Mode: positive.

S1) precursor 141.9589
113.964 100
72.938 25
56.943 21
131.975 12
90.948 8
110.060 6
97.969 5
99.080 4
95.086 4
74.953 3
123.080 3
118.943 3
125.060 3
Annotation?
Reads as iron adduct ion (FeC3H4NO2+). tR 79 s.

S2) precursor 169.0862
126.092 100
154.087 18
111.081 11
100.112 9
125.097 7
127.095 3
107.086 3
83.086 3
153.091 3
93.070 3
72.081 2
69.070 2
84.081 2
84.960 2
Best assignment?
Composition C9H13O3+; not identified further. A better scan would help confirm this. Some main peaks are unassigned, so the spectrum may be mixed. tR 57 s.

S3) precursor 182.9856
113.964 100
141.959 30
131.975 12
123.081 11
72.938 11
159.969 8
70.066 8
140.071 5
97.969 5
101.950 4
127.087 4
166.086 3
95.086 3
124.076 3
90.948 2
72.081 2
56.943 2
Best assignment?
Reads as iron adduct ion (FeC5H7N2O2+). tR 67 s.

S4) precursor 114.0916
114.092 100 precursor
83.049 25 C5H7O+ loss of CH5N
72.937 16
70.065 12 C4H8N+ loss of C2H4O
58.029 7 C2H4NO+ loss of C4H8
96.081 7 C6H10N+ loss of H2O
69.070 7 C5H9+ loss of CH3NO
72.081 5 C4H10N+ loss of C2H2O
86.060 5 C4H8NO+ loss of C2H4
97.065 4 C6H9O+ loss of NH3
55.055 4 C4H7+ loss of C2H5NO
57.070 3 C4H9+ loss of C2H3NO
90.948 3
67.055 2 C5H7+ loss of CH5NO
68.050 2 C4H6N+ loss of C2H6O
75.997 1
71.029 1
75.045 1
Best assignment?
[M+H]+ of C6H11NO; best candidate, uncertain: Caprolactam, OC1=NCCCCC1. tR 72 s.
Possible structures for C6H11NO [M+H]+ (probability): Caprolactam, OC1=NCCCCC1, p=56% | not listed, p=44%

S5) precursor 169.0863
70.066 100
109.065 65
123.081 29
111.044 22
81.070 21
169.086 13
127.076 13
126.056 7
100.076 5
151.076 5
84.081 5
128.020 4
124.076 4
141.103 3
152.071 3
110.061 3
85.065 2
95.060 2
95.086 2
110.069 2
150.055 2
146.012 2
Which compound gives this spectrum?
Neutral losses: C2H2O to 127.076, CH2O2 to 123.081, C2H4O2 to 109.065. Small ions: 151.076 C9H11O2+, 127.076 C7H11O2+, 126.056 C6H8NO2+, 123.081 C8H11O+, 111.044 C6H7O2+, 109.065 C7H9O+, 100.076 C5H10NO+, 81.070 C6H9+. tR 61 s.

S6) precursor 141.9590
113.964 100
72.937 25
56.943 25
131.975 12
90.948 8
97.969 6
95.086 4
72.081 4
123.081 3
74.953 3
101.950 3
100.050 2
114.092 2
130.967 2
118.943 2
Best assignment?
Reads as inorganic or metal-containing ion. tR 74 s.

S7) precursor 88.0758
70.066 100 C4H8N+ loss of H2O
88.076 67 precursor
71.049 10 C4H7O+ loss of NH3
53.039 8 C4H5+ loss of H2O + NH3
56.965 6
60.045 2
What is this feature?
Ion C4H10NO+, likely [M+H]+ of C4H9NO; structure open. A better scan would help confirm this. tR 84 s.
Possible structures for C4H9NO [M+H]+ (probability): 3-iminobutan-2-ol, CC(=N)C(C)O, p=12% | 4-iminobutan-2-ol, CC(O)CC=N, p=7% | 4-iminobutan-1-ol, N=CCCCO, p=5% | not listed, p=76%

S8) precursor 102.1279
102.128 100 precursor
74.097 14 C4H12N+ loss of C2H4
84.960 4
58.066 4 C3H8N+ loss of C3H8
60.045 3
56.965 3
84.045 2
57.070 2 C4H9+ loss of C2H7N
74.060 2
72.081 2 C4H10N+ loss of C2H6
97.008 1
55.055 1 C4H7+ loss of C2H9N
88.023 1
61.040 1
93.900 1
Annotation?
Likely Triethylamine, CCN(CC)CC (C6H15N, [M+H]+). Class: Organonitrogen compounds. tR 63 s.
Possible structures for C6H15N [M+H]+ (probability): Triethylamine, CCN(CC)CC, p=72% | not listed, p=28%

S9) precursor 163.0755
105.034 100 C7H5O+ loss of C3H6O
163.075 46 precursor
146.082 13
102.091 9
114.055 8
116.071 8
70.066 6
89.060 4
146.096 3
113.095 3
What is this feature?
Ion C10H11O2+, likely [M+H]+ of C10H10O2; structure open. tR 79 s.
Possible structures for C10H10O2 [M+H]+ (probability): Benzoylacetone, CC(=O)CC(=O)c1ccccc1, p=36% | Allyl benzoate, C=CCOC(=O)c1ccccc1, p=6% | not listed, p=58%

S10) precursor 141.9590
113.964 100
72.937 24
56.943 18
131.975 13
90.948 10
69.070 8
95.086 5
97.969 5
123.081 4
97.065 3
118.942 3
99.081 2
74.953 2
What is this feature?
Reads as iron adduct ion (FeC3H4NO2+). tR 69 s.

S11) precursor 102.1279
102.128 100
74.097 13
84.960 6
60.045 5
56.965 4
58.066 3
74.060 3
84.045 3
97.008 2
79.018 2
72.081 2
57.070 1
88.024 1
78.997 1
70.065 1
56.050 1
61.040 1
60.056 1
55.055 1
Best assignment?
Likely Triethylamine, CCN(CC)CC (C6H15N, [M+H]+). tR 84 s.

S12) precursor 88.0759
70.066 100 C4H8N+ loss of H2O
88.076 68 precursor
71.049 12 C4H7O+ loss of NH3
53.039 6 C4H5+ loss of H2O + NH3
60.045 3
56.965 2
Identity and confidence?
Ion C4H10NO+, likely [M+H]+ of C4H9NO; structure open. A better scan would help confirm this. tR 72 s.
Possible structures for C4H9NO [M+H]+ (probability): 3-iminobutan-2-ol, CC(=N)C(C)O, p=12% | 4-iminobutan-2-ol, CC(O)CC=N, p=7% | 4-iminobutan-1-ol, N=CCCCO, p=5% | not listed, p=76%

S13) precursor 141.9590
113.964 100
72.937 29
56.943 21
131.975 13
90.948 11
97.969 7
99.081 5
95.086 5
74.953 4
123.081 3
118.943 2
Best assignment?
Reads as inorganic or metal-containing ion. tR 63 s.

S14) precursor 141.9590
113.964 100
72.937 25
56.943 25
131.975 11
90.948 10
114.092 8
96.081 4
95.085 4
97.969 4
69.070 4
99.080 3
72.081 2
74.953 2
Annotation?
Reads as inorganic or metal-containing ion. tR 58 s.

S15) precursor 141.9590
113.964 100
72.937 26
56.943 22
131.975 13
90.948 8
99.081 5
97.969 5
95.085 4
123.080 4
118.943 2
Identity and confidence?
Reads as inorganic or metal-containing ion. tR 84 s.

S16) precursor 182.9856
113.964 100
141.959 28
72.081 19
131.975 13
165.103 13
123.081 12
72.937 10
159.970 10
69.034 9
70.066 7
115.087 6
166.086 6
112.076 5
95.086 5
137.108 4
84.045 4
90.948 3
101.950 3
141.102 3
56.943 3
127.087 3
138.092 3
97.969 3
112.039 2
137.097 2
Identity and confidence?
Reads as iron adduct ion (FeC5H7N2O2+). tR 62 s.

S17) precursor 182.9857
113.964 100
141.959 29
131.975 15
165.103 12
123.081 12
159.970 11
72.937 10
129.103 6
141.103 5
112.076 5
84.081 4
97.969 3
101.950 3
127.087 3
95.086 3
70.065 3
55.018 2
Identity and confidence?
Reads as inorganic or metal-containing ion. tR 73 s.

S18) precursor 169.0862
109.065 100 C7H9O+ loss of C2H4O2
124.076 35
123.081 34 C8H11O+ loss of CH2O2
81.070 34 C6H9+ loss of C3H4O3
111.044 29 C6H7O2+ loss of C3H6O
169.086 18 precursor
127.076 12 C7H11O2+ loss of C2H2O
151.076 7 C9H11O2+ loss of H2O
128.020 5
152.071 5
69.034 4
110.069 3
141.092 3
79.054 3
146.031 3
99.080 3
89.060 3
70.065 3
53.077 2
Which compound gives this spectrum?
Ion C9H13O3+, likely [M+H]+ of C9H12O3; structure open. tR 87 s.

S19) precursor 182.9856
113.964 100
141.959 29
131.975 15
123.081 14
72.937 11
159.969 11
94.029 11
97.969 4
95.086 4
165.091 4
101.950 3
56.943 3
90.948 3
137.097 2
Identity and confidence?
Reads as inorganic or metal-containing ion. tR 83 s.

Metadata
Organism: Homo sapiens
Instrument: Q Exactive
Preparation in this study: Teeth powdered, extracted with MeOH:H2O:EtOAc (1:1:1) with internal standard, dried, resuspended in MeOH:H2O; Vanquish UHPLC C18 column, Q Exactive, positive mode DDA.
Method: C18 LC-MS/MS positive mode DDA, Q Exactive
Treatment: hydrogen peroxide bleaching
Material: tooth crown (enamel and dentin)
Title: phase 3 300 human teeth samples
